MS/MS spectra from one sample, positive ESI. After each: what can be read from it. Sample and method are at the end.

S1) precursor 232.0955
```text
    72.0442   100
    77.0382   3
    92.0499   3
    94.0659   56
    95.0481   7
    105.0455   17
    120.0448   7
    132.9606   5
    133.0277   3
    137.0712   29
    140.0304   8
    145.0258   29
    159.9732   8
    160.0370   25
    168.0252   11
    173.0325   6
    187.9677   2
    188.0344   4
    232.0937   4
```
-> Tentatively Propoxur, CNC(=O)Oc1ccccc1OC(C)C or a related isomer (C11H15NO3, [M+Na]+). Likely class: Benzene and substituted derivatives. tR 2.6 min.
Structure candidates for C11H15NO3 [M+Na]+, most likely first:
- 43% Propoxur, CNC(=O)Oc1ccccc1OC(C)C
- 57% other
Annotated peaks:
- 72.0442: C3H6NO+ (loss of C8H9NaO2)
- 94.0659: C6H8N+ (loss of C5H7NaO3)
- 120.0448: C7H6NO+ (loss of C4H9NaO2)
- 145.0258: C7H6NaO2+ (loss of C4H9NO)
- 160.0370: C7H7NNaO2+ (loss of C4H8O)
- 232.0937: precursor

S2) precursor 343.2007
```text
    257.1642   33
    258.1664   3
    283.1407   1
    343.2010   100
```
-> [M+Na]+ of C18H28N2O3, probably iprovalicarb, Cc1ccc(C(C)NC(=O)C(NC(=O)OC(C)C)C(C)C)cc1. tR 3.3 min.

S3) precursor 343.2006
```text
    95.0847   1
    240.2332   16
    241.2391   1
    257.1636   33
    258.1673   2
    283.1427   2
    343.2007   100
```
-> [M+Na]+ of C18H28N2O3, probably iprovalicarb, Cc1ccc(C(C)NC(=O)C(NC(=O)OC(C)C)C(C)C)cc1. tR 3.2 min.
Structure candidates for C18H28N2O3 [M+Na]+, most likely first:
- 83% iprovalicarb, Cc1ccc(C(C)NC(=O)C(NC(=O)OC(C)C)C(C)C)cc1
- 17% other
Annotated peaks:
- 257.1636: C14H22N2NaO+ (loss of C4H6O2)
- 283.1427: C15H20N2NaO2+ (loss of C3H8O)
- 343.2007: precursor

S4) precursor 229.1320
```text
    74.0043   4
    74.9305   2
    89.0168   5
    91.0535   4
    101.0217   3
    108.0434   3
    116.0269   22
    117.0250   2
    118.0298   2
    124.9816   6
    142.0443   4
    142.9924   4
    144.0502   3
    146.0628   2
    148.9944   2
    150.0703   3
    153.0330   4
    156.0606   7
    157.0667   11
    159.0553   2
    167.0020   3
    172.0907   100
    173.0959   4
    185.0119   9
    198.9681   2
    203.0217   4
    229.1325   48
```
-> Composition C12H18N2NaO+; not identified further. This ion alone may not settle the call. Much of the strong signal is not assigned to this ion. tR 2.9 min.

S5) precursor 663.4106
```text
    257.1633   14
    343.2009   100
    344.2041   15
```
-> [2M+Na]+ of C18H28N2O3, probably iprovalicarb, Cc1ccc(C(C)NC(=O)C(NC(=O)OC(C)C)C(C)C)cc1. This ion alone may not settle the call. tR 3.5 min.
Annotated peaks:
- 257.1633: C14H22N2NaO+
- 343.2009: C18H28N2NaO3+

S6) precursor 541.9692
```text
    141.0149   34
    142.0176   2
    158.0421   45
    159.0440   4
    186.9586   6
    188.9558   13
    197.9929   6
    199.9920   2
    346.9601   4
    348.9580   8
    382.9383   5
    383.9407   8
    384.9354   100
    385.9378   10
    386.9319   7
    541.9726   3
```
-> Likely inorganic or metal-containing ion. tR 4.3 min.

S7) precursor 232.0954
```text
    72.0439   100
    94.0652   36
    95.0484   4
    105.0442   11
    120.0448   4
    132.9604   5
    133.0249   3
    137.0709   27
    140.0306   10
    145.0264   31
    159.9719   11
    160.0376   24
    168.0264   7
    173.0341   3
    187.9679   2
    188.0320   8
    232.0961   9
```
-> Tentatively Propoxur, CNC(=O)Oc1ccccc1OC(C)C or a related isomer (C11H15NO3, [M+Na]+). tR 2.9 min.
Structure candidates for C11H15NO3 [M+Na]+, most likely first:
- 43% Propoxur, CNC(=O)Oc1ccccc1OC(C)C
- 57% other
Annotated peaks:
- 72.0439: C3H6NO+ (loss of C8H9NaO2)
- 94.0652: C6H8N+ (loss of C5H7NaO3)
- 95.0484: C6H7O+ (loss of C5H8NNaO2)
- 145.0264: C7H6NaO2+ (loss of C4H9NO)
- 160.0376: C7H7NNaO2+ (loss of C4H8O)
- 188.0320: C8H7NNaO3+ (loss of C3H8)
- 232.0961: precursor

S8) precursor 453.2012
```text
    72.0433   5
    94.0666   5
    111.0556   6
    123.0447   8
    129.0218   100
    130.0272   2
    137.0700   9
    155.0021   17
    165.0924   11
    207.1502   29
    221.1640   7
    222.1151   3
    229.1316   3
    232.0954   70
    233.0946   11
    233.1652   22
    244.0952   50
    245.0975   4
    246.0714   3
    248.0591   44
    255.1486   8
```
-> By mass alone: 123.0447 C7H7O2+, 111.0556 C5H7N2O+. tR 2.8 min.

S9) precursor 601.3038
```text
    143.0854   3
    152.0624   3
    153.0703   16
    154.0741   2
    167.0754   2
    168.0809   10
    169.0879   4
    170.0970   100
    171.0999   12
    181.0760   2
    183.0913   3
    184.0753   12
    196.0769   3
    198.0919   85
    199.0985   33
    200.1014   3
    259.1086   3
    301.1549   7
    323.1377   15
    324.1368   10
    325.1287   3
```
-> [2M+H]+ of C17H20N2O3, probably Bifenazate, COc1ccc(-c2ccccc2)cc1NNC(=O)OC(C)C. This ion alone may not settle the call. tR 3.7 min.
Annotated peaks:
- 153.0703: C12H9+
- 168.0809: C12H10N+
- 170.0970: C12H12N+
- 184.0753: C12H10NO+
- 198.0919: C13H12NO+ (*Nc1cc(-c2ccccc2)ccc1OC)
- 199.0985: C11H11N4+
- 301.1549: C17H21N2O3+
- 323.1377: C16H21NO6+•

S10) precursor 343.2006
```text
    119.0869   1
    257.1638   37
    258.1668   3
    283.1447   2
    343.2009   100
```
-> [M+Na]+ of C18H28N2O3, probably iprovalicarb, Cc1ccc(C(C)NC(=O)C(NC(=O)OC(C)C)C(C)C)cc1. Likely class: Carboxylic acids and derivatives. tR 3.5 min.
Structure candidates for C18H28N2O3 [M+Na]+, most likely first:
- 85% iprovalicarb, Cc1ccc(C(C)NC(=O)C(NC(=O)OC(C)C)C(C)C)cc1
- 15% other
Annotated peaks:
- 257.1638: C14H22N2NaO+ (loss of C4H6O2)
- 343.2009: precursor

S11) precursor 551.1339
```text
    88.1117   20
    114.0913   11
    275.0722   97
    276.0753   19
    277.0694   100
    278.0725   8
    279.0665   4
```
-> By mass alone: 114.0913 C6H12NO+, 88.1117 C5H14N+. tR 3.8 min.

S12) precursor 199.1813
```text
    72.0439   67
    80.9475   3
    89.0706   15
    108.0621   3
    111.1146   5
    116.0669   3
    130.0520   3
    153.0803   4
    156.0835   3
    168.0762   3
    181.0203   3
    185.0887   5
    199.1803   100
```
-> By mass alone: 89.0706 C3H9N2O+, 72.0439 C3H6NO+. Candidate ion formulas, none certain: C11H23N2O+, score 0.36. tR 4.1 min.

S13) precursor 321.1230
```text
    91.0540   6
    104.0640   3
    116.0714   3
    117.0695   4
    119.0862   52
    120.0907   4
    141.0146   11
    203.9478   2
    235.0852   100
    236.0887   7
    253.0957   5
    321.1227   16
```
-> By mass alone: 119.0862 C9H11+, 91.0540 C7H7+. tR 3.9 min.

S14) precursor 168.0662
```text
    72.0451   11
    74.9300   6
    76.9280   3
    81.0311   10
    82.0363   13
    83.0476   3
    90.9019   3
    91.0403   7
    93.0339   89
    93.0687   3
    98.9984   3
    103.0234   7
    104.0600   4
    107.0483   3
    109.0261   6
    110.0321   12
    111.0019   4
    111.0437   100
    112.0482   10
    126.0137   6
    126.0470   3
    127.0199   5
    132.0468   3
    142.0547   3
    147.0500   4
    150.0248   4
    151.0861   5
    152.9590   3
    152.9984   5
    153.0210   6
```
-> [M+H]+ of C8H9NO3; best candidate, uncertain: (2-hydroxyphenyl) N-methylcarbamate, CNC(=O)Oc1ccccc1O. tR 2.7 min.
Structure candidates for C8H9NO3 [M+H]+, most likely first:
- 56% (2-hydroxyphenyl) N-methylcarbamate, CNC(=O)Oc1ccccc1O
- 44% other
Annotated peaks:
- 72.0451: C3H6NO+ (loss of C5H4O2)
- 93.0339: C6H5O+ (loss of C2H5NO2)
- 111.0437: C6H7O2+ (loss of C2H3NO)

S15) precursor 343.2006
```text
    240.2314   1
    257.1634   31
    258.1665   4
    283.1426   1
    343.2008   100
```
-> [M+Na]+ of C18H28N2O3, probably iprovalicarb, Cc1ccc(C(C)NC(=O)C(NC(=O)OC(C)C)C(C)C)cc1. tR 3.2 min.
Structure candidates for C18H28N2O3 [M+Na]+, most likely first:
- 85% iprovalicarb, Cc1ccc(C(C)NC(=O)C(NC(=O)OC(C)C)C(C)C)cc1
- 15% other
Annotated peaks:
- 257.1634: C14H22N2NaO+ (loss of C4H6O2)
- 343.2008: precursor

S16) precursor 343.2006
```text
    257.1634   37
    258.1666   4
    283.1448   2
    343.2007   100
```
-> [M+Na]+ of C18H28N2O3, probably iprovalicarb, Cc1ccc(C(C)NC(=O)C(NC(=O)OC(C)C)C(C)C)cc1. tR 3.5 min.
Structure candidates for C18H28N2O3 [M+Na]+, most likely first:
- 85% iprovalicarb, Cc1ccc(C(C)NC(=O)C(NC(=O)OC(C)C)C(C)C)cc1
- 15% other
Annotated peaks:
- 257.1634: C14H22N2NaO+ (loss of C4H6O2)
- 343.2007: precursor

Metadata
Instrument: maXis
This injection: method: LC-MS/MS, qTOF maXis II HD; run type: standard; material: pesticide standard mix 3
Dataset: Pesticide standards on the qTOF Maxis II HD in positive and negative ionisation mode. Collected for the EU project 3D-Plant2Cells
Tags: Standards, Pesticides
MassIVE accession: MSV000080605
